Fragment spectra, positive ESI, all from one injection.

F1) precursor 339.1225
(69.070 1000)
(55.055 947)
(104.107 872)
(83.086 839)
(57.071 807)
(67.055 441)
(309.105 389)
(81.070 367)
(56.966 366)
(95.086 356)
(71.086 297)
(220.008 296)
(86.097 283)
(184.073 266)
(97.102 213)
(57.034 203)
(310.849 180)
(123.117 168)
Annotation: Tentative formulas, best first: C12H23N2O7S+ 0.16. Fragments with one fitting formula: 123.117 C9H15+, 104.107 C5H14NO+, 97.102 C7H13+, 95.086 C7H11+, 86.097 C5H12N+, 83.086 C6H11+, 81.070 C6H9+, 71.086 C5H11+, 69.070 C5H9+, 67.055 C5H7+, 57.071 C4H9+, 57.034 C3H5O+, 55.055 C4H7+. RT = 6.6 min

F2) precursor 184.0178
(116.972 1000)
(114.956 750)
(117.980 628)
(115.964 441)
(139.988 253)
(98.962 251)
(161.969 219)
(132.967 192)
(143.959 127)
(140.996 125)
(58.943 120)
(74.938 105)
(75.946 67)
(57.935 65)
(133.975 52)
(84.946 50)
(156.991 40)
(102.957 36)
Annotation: Reads as inorganic or metal-containing ion. RT = 12.1 min

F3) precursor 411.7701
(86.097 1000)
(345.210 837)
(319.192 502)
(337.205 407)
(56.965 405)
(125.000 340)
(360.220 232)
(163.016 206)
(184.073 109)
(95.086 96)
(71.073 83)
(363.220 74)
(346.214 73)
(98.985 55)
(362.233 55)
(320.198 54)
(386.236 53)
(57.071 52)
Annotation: Fragments with one fitting formula: 95.086 C7H11+, 86.097 C5H12N+, 57.071 C4H9+. RT = 6.8 min

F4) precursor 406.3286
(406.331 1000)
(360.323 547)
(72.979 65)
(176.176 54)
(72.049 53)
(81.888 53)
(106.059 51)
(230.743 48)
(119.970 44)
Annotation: Tentative formulas, best first: C20H44N3O5+ 0.13. Precursor loses CH2O2 to 360.323. RT = 10.5 min

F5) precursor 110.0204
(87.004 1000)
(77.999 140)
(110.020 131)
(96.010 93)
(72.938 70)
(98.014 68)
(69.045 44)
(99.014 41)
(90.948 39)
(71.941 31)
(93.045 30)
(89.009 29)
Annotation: Reads as magnesium adduct ion (MgC2H4N3O+). A better scan would help confirm this. RT = 8.2 min

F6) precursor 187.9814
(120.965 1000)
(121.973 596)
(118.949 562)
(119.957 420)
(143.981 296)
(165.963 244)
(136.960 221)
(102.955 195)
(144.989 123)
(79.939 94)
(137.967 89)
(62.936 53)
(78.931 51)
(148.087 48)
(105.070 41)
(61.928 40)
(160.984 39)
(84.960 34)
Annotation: Reads as inorganic or metal-containing ion. RT = 7.1 min

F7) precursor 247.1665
(124.087 1000) = C6H10N3+
(247.167 179) = precursor
(205.120 57) = C9H13N6+ (loss of C3H6)
(112.087 54) = C5H10N3+
(83.061 44) = C4H7N2+
(165.113 41) = C8H13N4+ (loss of C4H6N2)
(148.087 39)
(122.072 27)
(136.087 24)
(110.072 23)
(109.076 22)
(189.114 21)
(163.098 20)
Annotation: Best ion formula, uncertain: C12H19N6+. RT = 11.1 min

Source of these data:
MS platform: Q Exactive
Sample metadata: method: polar C18, positive mode, Q Exactive; run type: pooled QC
Title: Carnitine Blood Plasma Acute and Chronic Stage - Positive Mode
